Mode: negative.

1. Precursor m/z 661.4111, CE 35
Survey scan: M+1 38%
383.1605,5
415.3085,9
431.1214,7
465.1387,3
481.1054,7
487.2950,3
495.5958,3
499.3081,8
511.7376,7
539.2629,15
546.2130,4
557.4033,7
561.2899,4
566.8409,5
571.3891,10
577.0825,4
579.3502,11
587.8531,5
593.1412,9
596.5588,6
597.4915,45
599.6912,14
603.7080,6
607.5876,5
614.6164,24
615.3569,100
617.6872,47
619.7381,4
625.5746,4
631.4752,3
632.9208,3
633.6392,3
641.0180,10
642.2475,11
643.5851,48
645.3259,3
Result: Tentative composition C41H57O7-. This scan alone may not settle the call. Some main peaks are unassigned, so the spectrum may be mixed. Observed at 99.1 min.

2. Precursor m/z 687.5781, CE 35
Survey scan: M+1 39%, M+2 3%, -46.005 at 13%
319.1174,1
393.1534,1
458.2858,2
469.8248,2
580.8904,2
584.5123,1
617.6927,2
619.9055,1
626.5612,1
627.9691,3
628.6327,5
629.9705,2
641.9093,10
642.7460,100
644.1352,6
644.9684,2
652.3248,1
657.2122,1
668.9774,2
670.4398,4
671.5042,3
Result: Reads as inorganic or metal-containing ion. Observed at 99.1 min.

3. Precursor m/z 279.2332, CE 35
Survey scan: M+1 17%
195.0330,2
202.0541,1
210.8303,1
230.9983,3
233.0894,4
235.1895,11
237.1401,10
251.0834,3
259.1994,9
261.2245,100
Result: Tentative composition C18H31O2-. This scan alone may not settle the call. Observed at 99.1 min.

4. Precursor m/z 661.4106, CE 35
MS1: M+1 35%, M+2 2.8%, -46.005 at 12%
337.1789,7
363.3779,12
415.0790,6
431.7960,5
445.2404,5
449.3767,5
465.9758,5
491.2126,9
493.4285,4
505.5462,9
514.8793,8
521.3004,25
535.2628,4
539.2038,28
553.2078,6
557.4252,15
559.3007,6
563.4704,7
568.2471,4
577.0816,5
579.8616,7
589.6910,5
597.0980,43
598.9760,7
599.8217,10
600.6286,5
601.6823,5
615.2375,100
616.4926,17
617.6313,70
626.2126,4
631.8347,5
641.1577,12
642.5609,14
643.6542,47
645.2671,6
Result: Tentative composition C41H57O7-. This scan alone may not settle the call. Some main peaks are unassigned, so the spectrum may be mixed. Observed at 99.1 min.

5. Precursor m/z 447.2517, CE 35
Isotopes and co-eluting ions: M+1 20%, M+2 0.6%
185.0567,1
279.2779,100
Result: The ion is C22H40O7P-. This scan alone may not settle the call. Some main peaks are unassigned, so the spectrum may be mixed. Observed at 99.2 min.

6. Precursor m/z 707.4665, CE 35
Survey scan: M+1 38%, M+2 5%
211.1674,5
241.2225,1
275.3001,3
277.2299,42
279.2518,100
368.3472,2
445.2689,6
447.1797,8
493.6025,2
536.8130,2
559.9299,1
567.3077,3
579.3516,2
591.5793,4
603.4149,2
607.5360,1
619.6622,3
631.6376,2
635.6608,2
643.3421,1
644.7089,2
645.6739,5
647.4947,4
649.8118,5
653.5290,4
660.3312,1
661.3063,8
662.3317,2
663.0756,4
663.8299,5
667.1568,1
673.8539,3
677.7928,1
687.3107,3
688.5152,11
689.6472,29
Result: Tentative composition C38H69NaO8P-. Another ion of the same compound would help confirm this. Some main peaks are unassigned, so the spectrum may be mixed. Observed at 99.2 min.

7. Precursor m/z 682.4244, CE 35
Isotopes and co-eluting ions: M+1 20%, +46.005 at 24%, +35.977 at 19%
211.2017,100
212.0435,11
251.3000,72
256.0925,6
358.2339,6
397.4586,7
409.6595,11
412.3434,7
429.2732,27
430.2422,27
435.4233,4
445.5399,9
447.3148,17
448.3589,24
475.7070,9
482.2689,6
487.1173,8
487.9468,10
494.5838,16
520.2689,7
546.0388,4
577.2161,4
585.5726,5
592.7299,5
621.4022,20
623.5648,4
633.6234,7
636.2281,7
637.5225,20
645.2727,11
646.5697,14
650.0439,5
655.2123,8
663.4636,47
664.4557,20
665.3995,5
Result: Tentative composition C37H61O11-. The selected precursor is its M+1 isotope peak. Observed at 99.2 min.

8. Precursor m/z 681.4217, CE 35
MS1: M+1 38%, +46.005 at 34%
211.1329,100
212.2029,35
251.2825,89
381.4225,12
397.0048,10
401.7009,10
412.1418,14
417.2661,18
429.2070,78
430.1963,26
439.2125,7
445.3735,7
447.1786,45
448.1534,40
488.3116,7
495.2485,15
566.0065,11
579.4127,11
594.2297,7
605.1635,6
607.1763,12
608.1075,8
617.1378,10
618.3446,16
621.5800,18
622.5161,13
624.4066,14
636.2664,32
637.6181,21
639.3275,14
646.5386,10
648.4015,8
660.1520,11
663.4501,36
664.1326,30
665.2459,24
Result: Tentative composition C37H61O11-. Some main peaks are unassigned, so the spectrum may be mixed. Observed at 99.3 min.

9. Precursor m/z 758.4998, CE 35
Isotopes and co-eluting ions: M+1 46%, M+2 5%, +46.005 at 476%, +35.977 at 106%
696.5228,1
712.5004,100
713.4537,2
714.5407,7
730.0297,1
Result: Tentative composition C40H73NO10P-. This scan alone may not settle the call. Observed at 99.4 min.

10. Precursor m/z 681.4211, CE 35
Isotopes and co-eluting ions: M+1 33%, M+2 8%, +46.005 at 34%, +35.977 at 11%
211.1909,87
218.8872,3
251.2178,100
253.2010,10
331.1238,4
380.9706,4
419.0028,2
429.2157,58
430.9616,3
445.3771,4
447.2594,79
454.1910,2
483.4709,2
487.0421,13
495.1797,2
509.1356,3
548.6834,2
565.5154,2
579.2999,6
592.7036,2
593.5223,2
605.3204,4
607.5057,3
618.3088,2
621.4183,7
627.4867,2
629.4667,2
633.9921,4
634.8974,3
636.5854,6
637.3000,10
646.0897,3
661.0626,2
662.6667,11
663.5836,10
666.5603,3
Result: Tentative composition C37H61O11-. This scan alone may not settle the call. Some main peaks are unassigned, so the spectrum may be mixed. Observed at 99.4 min.

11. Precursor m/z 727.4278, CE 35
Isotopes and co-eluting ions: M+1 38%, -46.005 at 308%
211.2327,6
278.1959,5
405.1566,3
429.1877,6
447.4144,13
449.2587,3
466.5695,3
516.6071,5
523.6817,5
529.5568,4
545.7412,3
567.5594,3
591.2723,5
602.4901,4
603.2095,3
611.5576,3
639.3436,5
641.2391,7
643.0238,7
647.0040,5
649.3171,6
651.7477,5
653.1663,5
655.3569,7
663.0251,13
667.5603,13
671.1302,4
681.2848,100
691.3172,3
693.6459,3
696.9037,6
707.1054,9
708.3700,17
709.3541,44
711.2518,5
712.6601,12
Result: Tentative composition C38H63O13-. Another ion of the same compound would help confirm this. Some main peaks are unassigned, so the spectrum may be mixed. Observed at 99.5 min.

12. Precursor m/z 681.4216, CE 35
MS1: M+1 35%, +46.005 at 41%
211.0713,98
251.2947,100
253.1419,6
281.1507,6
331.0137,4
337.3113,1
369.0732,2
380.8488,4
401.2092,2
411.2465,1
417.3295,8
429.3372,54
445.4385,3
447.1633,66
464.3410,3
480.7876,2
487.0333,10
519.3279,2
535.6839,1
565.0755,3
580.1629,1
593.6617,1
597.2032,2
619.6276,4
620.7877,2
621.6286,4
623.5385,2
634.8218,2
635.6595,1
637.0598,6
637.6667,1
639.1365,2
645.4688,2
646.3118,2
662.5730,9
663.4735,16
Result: Tentative composition C37H61O11-. This scan alone may not settle the call. Some main peaks are unassigned, so the spectrum may be mixed. Observed at 99.5 min.

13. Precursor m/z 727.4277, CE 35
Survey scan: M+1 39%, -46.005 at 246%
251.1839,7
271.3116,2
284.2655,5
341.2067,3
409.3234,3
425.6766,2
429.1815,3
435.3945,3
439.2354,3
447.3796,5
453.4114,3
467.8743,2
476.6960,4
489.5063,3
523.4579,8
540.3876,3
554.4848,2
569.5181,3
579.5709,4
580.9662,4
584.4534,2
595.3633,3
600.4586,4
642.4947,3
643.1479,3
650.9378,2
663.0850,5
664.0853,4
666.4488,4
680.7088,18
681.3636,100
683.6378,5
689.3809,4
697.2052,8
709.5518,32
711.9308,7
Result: Tentative composition C38H63O13-. Another ion of the same compound would help confirm this. Some main peaks are unassigned, so the spectrum may be mixed. Observed at 99.5 min.

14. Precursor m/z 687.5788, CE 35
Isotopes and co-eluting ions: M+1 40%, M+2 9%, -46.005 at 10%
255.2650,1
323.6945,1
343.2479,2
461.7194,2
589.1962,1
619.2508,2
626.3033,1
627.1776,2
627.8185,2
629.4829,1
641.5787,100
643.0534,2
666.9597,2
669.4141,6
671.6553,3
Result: Formula candidates: C39H80N2O5P-, score 0.09. Observed at 99.5 min.

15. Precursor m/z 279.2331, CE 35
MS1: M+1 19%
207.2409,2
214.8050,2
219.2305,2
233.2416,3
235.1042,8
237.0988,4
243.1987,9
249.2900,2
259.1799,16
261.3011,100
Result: The ion is C18H31O2-. This scan alone may not settle the call. Some main peaks are unassigned, so the spectrum may be mixed. Observed at 99.6 min.

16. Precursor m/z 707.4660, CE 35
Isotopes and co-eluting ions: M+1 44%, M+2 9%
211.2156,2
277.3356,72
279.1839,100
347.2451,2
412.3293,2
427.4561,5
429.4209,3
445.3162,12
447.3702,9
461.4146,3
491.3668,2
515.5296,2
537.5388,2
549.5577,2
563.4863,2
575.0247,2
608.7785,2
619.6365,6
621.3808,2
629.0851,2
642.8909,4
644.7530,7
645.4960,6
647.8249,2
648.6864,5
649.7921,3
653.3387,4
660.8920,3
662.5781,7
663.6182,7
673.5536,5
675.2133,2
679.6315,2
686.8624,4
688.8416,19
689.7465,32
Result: Tentative composition C38H69NaO8P-. Another ion of the same compound would help confirm this. Some main peaks are unassigned, so the spectrum may be mixed. Observed at 99.6 min.

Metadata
Listed for the study as a whole: Petroselinum crispum, blank sample
Mass spectrometer: LTQ-FT (Thermo Fisher Scientific)
Run details: treatment: greenhouse grown; tissue: shoot; organism: Petroselinum crispum; cultivar: Paramount
Title: LC-MS analysis of parsley
Repository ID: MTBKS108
